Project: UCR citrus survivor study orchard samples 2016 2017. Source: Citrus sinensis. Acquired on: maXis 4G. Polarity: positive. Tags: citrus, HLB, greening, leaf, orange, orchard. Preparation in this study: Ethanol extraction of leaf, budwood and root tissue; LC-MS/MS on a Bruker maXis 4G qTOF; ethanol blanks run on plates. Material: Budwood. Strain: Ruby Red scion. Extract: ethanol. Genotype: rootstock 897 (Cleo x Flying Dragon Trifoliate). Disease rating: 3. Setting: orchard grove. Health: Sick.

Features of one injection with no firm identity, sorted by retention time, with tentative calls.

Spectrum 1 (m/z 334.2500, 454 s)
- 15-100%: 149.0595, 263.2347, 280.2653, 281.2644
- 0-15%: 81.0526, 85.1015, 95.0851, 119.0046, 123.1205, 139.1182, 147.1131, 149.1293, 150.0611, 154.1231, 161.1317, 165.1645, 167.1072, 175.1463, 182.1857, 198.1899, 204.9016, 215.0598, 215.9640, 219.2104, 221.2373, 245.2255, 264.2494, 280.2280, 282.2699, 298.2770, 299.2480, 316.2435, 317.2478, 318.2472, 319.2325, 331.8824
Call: Low-mass fragments fit 147.1131 C6H15N2O2+, 85.1015 C6H13+.

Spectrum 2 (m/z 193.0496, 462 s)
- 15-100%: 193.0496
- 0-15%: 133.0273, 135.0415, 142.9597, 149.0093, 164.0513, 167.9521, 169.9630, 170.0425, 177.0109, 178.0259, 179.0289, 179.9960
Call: Ion C10H9O4+, likely [M+H]+ of C10H8O4; structure open.

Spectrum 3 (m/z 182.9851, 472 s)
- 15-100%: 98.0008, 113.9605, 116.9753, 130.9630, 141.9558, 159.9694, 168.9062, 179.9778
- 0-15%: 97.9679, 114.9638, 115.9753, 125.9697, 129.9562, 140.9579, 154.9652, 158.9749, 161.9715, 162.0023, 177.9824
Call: Likely inorganic or metal-containing ion. (p = 0.65)

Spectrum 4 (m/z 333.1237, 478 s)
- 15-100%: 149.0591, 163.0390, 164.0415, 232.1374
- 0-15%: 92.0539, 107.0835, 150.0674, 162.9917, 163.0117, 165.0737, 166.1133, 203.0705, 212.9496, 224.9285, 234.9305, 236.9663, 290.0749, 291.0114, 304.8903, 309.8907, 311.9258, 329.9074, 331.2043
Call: Candidate ion formulas, none certain: C18H22O4P+, score 0.11.

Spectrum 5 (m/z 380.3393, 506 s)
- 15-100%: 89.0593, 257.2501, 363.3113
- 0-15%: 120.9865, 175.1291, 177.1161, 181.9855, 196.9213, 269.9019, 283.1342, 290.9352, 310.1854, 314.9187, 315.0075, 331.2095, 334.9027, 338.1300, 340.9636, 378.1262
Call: Precursor loses NH3 to 363.3113. Low-mass fragments fit 89.0593 C4H9O2+. Commonly read as 89.0593 (polyethylene glycol unit), though other structures fit.

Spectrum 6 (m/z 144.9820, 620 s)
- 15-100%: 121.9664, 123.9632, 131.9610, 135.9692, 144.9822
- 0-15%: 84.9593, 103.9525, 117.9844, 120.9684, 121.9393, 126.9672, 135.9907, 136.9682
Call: Likely inorganic or metal-containing ion. (p = 0.80)

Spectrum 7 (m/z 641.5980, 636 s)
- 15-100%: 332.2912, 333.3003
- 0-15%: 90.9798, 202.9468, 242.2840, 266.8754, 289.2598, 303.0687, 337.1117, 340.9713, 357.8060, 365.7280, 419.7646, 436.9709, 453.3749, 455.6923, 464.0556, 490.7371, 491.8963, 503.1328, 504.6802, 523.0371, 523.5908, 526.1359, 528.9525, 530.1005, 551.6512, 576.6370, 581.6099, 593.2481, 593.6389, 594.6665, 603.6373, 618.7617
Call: Best ion formula, uncertain: C40H78N2NaO2+. This ion alone may not settle the call. (p = 0.66).
Peak assignments: 332.2912 = C20H39NNaO+ | 90.9798 = C3NaO2+

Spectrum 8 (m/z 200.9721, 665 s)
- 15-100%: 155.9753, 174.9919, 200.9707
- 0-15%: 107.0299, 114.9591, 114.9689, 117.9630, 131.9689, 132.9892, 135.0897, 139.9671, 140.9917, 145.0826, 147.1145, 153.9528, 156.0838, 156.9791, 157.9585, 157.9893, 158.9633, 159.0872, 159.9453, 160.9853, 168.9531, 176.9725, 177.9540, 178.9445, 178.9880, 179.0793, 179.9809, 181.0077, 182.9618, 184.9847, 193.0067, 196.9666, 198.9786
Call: Likely inorganic or metal-containing ion. (p = 0.65)

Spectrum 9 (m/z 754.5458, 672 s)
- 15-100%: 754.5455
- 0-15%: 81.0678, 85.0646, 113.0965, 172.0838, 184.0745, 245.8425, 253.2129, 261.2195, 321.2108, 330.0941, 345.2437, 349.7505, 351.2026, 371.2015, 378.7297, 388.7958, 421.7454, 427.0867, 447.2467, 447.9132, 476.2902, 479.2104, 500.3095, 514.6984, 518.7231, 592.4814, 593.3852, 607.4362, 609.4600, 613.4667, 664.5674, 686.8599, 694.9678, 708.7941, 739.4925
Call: Low-mass fragments fit 113.0965 C7H13O+, 85.0646 C5H9O+.

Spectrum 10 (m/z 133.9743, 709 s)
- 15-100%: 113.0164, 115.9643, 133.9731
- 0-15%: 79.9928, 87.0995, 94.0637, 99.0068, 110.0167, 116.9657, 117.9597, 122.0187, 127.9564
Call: Likely inorganic or metal-containing ion. A better scan would help confirm this. (p = 0.78)

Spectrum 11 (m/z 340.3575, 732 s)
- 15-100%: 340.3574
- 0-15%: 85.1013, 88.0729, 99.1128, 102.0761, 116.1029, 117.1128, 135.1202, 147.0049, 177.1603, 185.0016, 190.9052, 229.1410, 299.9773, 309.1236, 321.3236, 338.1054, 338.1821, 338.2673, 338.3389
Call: Low-mass fragments fit 117.1128 C4H13N4+, 85.1013 C6H13+.

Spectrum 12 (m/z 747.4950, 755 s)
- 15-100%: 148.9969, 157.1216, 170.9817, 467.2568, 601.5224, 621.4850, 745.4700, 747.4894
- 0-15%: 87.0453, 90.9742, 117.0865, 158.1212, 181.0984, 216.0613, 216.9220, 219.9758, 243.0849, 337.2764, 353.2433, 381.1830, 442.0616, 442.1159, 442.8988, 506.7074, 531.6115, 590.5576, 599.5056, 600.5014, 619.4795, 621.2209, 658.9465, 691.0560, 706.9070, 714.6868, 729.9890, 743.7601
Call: Best ion formula, uncertain: C41H73NaO8P+. The call may need more than this one scan.

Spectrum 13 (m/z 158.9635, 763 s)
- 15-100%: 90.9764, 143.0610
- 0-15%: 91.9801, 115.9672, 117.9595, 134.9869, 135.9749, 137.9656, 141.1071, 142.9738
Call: Likely inorganic or metal-containing ion. (p = 0.65)

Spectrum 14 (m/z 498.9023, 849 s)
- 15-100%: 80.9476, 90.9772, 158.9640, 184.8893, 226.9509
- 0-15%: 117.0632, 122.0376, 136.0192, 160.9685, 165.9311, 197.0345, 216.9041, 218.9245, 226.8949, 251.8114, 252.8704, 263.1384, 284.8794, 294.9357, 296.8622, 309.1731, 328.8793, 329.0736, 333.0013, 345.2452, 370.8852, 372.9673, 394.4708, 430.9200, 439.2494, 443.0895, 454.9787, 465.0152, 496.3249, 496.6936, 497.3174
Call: Likely inorganic or metal-containing ion. (p = 0.65)

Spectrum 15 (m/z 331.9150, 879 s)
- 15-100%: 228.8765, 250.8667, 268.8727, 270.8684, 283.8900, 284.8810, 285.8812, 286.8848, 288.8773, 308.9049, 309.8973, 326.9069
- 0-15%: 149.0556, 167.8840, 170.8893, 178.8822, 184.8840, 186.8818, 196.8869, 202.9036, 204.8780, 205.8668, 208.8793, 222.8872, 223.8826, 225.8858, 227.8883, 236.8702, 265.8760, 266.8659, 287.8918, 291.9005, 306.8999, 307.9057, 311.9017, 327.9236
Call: Likely inorganic or metal-containing ion. (p = 0.65)

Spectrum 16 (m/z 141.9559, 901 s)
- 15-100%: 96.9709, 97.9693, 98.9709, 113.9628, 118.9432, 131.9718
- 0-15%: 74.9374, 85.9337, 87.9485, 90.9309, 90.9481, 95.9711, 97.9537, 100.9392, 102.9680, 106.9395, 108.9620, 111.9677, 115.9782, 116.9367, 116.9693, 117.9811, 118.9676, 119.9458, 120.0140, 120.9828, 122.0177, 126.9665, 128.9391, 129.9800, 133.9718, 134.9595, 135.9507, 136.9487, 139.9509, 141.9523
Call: Likely inorganic or metal-containing ion. (p = 0.65)
